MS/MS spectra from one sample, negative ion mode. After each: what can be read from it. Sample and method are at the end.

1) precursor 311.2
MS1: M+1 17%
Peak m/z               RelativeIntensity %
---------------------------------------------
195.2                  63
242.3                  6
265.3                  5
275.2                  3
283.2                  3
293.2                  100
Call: The ion is C18H31O4-. This scan alone may not settle the call. Retention 41.2 min. Collision energy 35.

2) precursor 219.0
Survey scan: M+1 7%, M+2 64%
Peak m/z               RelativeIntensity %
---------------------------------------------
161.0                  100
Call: The ion is C8H5Cl2O3-. This scan alone may not settle the call. Retention 41.3 min. Collision energy 35.

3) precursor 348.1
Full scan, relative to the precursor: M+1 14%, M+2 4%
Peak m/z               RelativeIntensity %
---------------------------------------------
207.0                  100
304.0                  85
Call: Tentatively Ampicillin, CC1(C)SC2C(NC(=O)C(N)c3ccccc3)C(=O)N2C1C(=O)O or a related isomer (C16H19N3O4S, [M-H]-). This scan alone may not settle the call. Confidence 0.68. Retention 41.3 min. Collision energy 35.
Ranked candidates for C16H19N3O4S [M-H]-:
Ampicillin, CC1(C)SC2C(NC(=O)C(N)c3ccccc3)C(=O)N2C1C(=O)O 68%
Penicillin T, CC1(C)SC2C(NC(=O)Cc3ccc(N)cc3)C(=O)N2C1C(=O)O 3%
other 29%

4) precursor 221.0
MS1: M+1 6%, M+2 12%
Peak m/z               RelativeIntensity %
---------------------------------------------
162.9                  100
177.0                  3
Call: The ion is C8H5Cl2O3-. What was isolated is the M+2 isotope of that ion. Retention 41.3 min. Collision energy 35.

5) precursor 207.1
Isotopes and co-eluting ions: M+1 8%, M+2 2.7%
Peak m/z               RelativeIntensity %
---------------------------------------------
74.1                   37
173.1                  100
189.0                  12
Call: Best ion formula, uncertain: C10H11N2OS-. Possibly formed in the source. Retention 41.7 min. Collision energy 35.

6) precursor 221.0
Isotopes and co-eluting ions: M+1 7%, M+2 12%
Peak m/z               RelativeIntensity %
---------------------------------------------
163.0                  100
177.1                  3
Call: Best ion formula, uncertain: C8H5Cl2O3-. What was isolated is the M+2 isotope of that ion. Retention 42.0 min. Collision energy 35.

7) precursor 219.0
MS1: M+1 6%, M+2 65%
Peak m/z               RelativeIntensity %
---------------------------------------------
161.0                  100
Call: Likely 2,4-Dichlorophenoxyacetic acid, O=C(O)COc1ccc(Cl)cc1Cl (C8H6Cl2O3, [M-H]-). Likely class: Benzene and substituted derivatives. Confidence 0.79. Retention 42.0 min. Collision energy 35.
Ranked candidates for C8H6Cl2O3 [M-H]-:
2,4-Dichlorophenoxyacetic acid, O=C(O)COc1ccc(Cl)cc1Cl 79%
3,4-dichlorophenoxyacetic acid, O=C(O)COc1ccc(Cl)c(Cl)c1 3%
other 18%

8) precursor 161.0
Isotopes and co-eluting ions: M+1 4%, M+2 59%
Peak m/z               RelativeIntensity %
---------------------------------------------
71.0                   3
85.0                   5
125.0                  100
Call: The ion is C6H3Cl2O-. This scan alone may not settle the call. Retention 42.0 min. Collision energy 35.

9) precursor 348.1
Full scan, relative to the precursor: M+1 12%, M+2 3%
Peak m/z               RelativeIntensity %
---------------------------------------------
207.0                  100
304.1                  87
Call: Tentatively Ampicillin, CC1(C)SC2C(NC(=O)C(N)c3ccccc3)C(=O)N2C1C(=O)O or a related isomer (C16H19N3O4S, [M-H]-). This scan alone may not settle the call. Confidence 0.56. Retention 42.3 min. Collision energy 35.
Ranked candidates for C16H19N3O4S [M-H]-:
Ampicillin, CC1(C)SC2C(NC(=O)C(N)c3ccccc3)C(=O)N2C1C(=O)O 56%
CC1(C)SC2CN(NC(=O)Cc3ccccc3)C(=O)N2C1C(=O)O 3%
CC1(C(=O)O)CSC2C(NC(=O)C(N)c3ccccc3)C(=O)N2C1 3%
other 38%

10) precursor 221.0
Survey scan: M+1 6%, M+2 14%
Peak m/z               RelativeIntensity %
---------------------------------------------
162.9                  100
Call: The ion is C8H5Cl2O3-. What was isolated is the M+2 isotope of that ion. Retention 42.8 min. Collision energy 35.

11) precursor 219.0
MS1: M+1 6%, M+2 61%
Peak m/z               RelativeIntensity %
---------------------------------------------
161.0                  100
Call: [M-H]- of C8H6Cl2O3; best candidate, uncertain: 2,4-Dichlorophenoxyacetic acid, O=C(O)COc1ccc(Cl)cc1Cl. Likely class: Benzene and substituted derivatives. This scan alone may not settle the call. Confidence 0.61. Retention 42.8 min. Collision energy 35.
Ranked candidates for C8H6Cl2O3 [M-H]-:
2,4-Dichlorophenoxyacetic acid, O=C(O)COc1ccc(Cl)cc1Cl 61%
3,4-dichlorophenoxyacetic acid, O=C(O)COc1ccc(Cl)c(Cl)c1 4%
other 35%

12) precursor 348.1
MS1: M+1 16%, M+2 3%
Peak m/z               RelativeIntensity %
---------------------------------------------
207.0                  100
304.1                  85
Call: Tentatively Ampicillin, CC1(C)SC2C(NC(=O)C(N)c3ccccc3)C(=O)N2C1C(=O)O or a related isomer (C16H19N3O4S, [M-H]-). This scan alone may not settle the call. Confidence 0.56. Retention 42.8 min. Collision energy 35.
Ranked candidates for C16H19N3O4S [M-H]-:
Ampicillin, CC1(C)SC2C(NC(=O)C(N)c3ccccc3)C(=O)N2C1C(=O)O 56%
CC1(C)SC2CN(NC(=O)Cc3ccccc3)C(=O)N2C1C(=O)O 6%
Penicillin T, CC1(C)SC2C(NC(=O)Cc3ccc(N)cc3)C(=O)N2C1C(=O)O 6%
cephradine, CC1=C(C(=O)O)N2C(=O)C(NC(=O)C(N)C3=CCC=CC3)C2SC1 4%
other 28%

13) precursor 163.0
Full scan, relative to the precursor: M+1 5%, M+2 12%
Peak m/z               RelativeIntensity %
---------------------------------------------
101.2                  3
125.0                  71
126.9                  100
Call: Best ion formula, uncertain: C6H3Cl2O-. What was isolated is the M+2 isotope of that ion. Retention 42.8 min. Collision energy 35.

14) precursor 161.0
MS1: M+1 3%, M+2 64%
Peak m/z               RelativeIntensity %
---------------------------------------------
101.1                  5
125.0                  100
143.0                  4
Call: The ion is C6H3Cl2O-. This scan alone may not settle the call. Retention 43.1 min. Collision energy 35.

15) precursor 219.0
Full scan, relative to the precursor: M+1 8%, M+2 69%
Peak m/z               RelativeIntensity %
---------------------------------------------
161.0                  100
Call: [M-H]- of C8H6Cl2O3; best candidate, uncertain: 2,4-Dichlorophenoxyacetic acid, O=C(O)COc1ccc(Cl)cc1Cl. Retention 43.5 min. Collision energy 35.

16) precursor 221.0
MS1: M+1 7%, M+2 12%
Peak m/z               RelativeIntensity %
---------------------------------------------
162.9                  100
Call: The ion is C8H5Cl2O3-. What was isolated is the M+2 isotope of that ion. Retention 43.5 min. Collision energy 35.

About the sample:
Listed for the study as a whole: Jatropha curcas, blank sample
Acquired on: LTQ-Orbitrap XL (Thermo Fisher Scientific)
Sample: organism: Jatropha curcas; tissue: fruit; dev stage: stage 1 (female flower-buds); isolate: KDRI2022_SE15_JC0001
Study: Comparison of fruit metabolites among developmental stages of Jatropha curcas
